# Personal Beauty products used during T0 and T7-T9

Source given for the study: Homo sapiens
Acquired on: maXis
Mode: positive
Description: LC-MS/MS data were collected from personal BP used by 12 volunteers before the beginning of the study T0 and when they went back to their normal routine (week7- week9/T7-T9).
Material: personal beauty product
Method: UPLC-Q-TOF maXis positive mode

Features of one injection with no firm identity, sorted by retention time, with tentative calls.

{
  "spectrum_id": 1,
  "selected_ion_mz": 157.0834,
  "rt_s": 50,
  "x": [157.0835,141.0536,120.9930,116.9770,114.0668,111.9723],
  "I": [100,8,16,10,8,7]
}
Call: Tentative composition C6H14NaO3+. Another ion of the same compound would help confirm this.

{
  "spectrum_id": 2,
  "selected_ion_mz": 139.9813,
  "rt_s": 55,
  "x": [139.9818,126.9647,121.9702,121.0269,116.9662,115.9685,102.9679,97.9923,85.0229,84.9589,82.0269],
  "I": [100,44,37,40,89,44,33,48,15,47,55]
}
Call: Reads as inorganic or metal-containing ion. Confidence 0.80.

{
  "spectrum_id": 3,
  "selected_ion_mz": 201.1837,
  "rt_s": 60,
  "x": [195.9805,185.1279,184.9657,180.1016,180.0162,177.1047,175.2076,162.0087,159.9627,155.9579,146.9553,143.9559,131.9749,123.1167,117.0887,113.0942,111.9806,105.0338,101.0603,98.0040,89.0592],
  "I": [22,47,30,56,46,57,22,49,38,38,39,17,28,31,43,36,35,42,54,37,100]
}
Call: Low-mass fragments fit 89.0592 C4H9O2+. Often a marker: 89.0592 (polyethylene glycol unit); isomers are possible. No confident formula. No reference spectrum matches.

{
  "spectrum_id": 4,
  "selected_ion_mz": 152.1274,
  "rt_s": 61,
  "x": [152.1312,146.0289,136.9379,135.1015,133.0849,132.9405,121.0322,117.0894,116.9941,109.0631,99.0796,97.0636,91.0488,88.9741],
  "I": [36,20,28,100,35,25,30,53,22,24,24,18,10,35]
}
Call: Ion formula C6H18NO3+; adduct and structure open. This scan alone may not settle the call. Much of the strong signal is not assigned to this ion.

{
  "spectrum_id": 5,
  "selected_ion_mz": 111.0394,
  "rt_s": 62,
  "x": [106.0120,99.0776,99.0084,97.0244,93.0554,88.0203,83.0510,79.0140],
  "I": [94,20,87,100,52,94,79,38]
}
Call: Mass differences fit CH4O to 79.0140. No confident formula. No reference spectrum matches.

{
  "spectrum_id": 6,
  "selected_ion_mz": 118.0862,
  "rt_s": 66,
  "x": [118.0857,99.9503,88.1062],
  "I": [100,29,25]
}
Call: Tentative composition C5H12NO2+. This scan alone may not settle the call.

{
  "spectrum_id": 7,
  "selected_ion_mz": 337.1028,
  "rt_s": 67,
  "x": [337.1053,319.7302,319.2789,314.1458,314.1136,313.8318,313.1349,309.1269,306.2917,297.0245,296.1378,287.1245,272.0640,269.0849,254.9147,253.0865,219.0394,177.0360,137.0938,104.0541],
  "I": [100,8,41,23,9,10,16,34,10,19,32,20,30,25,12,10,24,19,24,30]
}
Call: Tentative composition C18H18NaO5+. Another ion of the same compound would help confirm this. Much of the strong signal is not assigned to this ion.

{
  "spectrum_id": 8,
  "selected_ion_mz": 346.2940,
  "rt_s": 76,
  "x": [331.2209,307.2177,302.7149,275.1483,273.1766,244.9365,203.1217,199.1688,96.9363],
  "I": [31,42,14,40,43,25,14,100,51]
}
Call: Tentative composition C19H40NO4+. This scan alone may not settle the call. Much of the strong signal is not assigned to this ion.

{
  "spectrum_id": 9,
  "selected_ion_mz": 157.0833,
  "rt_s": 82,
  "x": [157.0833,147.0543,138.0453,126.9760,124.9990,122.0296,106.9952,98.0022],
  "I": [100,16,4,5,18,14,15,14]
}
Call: Tentative composition C6H14NaO3+. Another ion of the same compound would help confirm this.

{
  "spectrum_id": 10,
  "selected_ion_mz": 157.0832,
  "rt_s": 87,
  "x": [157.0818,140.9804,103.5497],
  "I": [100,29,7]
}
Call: Tentative composition C6H14NaO3+. Another ion of the same compound would help confirm this.

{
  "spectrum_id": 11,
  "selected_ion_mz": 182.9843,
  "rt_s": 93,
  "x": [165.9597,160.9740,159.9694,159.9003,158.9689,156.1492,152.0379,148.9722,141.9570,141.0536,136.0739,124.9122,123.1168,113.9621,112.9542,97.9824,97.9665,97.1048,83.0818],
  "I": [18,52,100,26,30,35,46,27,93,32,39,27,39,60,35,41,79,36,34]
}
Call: Reads as inorganic or metal-containing ion. This scan alone may not settle the call. Confidence 0.75.

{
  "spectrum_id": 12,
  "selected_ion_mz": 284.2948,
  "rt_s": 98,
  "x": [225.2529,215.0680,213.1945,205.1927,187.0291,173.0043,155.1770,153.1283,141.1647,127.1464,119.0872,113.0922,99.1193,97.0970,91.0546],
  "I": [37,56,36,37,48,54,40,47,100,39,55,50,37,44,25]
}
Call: Ion formula C18H38NO+; adduct and structure open. Much of the strong signal is not assigned to this ion.

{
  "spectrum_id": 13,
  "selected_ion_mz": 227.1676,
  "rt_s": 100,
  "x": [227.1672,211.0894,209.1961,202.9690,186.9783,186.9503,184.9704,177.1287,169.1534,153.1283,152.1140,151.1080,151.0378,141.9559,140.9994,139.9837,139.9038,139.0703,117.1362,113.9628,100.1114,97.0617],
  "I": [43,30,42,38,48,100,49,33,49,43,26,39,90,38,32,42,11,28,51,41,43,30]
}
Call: No confident formula. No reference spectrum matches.

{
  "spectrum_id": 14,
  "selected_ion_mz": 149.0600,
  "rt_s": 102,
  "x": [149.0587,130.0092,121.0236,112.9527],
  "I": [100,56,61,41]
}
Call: Tentative composition C9H9O2+. Much of the strong signal is not assigned to this ion.

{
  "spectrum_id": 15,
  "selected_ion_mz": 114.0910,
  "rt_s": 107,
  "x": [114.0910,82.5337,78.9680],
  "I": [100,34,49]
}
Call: Ion formula C6H12NO+; adduct and structure open. This scan alone may not settle the call.
